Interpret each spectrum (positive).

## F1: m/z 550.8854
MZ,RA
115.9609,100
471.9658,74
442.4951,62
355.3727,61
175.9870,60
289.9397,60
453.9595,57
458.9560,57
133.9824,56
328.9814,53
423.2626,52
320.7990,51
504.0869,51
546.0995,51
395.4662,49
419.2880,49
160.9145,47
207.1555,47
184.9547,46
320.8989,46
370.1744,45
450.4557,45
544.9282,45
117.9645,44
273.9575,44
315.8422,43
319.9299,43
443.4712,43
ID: Reads as inorganic or metal-containing ion. Retention time: 9.5 min.

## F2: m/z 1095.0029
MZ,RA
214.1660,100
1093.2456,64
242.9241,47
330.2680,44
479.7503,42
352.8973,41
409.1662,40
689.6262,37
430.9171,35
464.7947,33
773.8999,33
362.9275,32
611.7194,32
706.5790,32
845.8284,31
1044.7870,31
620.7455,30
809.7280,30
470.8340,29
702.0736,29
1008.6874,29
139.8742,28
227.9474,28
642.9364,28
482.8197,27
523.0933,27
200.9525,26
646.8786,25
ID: Best ion formula, uncertain: C71H132NO6+. Much of the strong signal is not assigned to this ion. Retention time: 9.3 min.

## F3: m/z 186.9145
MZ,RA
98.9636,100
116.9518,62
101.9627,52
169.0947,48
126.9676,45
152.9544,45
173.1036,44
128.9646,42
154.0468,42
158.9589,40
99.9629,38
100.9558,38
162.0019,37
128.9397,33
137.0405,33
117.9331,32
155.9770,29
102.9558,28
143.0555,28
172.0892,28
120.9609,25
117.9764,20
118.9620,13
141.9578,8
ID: Reads as inorganic or metal-containing ion. Retention time: 9.5 min.

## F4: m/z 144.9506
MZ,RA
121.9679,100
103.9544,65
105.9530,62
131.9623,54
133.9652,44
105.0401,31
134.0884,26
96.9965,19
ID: Reads as inorganic or metal-containing ion. Retention time: 8.5 min.

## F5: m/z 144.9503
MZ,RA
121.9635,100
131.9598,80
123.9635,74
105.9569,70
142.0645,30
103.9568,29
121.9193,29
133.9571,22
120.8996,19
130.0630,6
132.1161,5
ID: Reads as inorganic or metal-containing ion. Retention time: 9.1 min.

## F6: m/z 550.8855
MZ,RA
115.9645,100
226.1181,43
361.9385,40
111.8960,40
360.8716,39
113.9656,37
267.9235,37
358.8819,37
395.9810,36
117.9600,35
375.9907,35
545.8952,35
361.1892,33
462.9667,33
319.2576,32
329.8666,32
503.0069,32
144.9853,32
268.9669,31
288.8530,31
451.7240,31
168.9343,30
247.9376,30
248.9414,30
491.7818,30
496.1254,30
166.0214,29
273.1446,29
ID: Reads as inorganic or metal-containing ion. Retention time: 9.4 min.

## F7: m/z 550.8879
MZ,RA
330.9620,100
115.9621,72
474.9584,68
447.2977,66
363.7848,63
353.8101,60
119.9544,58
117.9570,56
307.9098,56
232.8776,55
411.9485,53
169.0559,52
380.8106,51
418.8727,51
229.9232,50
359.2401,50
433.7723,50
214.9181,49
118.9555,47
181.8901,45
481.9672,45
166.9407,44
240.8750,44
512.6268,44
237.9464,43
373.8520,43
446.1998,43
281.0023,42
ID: Reads as inorganic or metal-containing ion. Retention time: 9.5 min.

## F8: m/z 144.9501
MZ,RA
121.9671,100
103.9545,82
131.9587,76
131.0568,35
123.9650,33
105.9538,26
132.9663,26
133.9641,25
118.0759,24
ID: Reads as inorganic or metal-containing ion. Retention time: 8.8 min.

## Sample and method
Acquired on: maXis
Run details: extract: methanol; method: Bruker maXis qTOF, C18, positive ESI, data-dependent MS/MS; material: 5-(3-Furan-2-yl-acryloyl)-2,2-dimethyl-4,6-dioxo-cyclohexanecarboxylic acid methyl ester; run type: standard
Dataset: Pretwick Phytochemical Library (NIH)
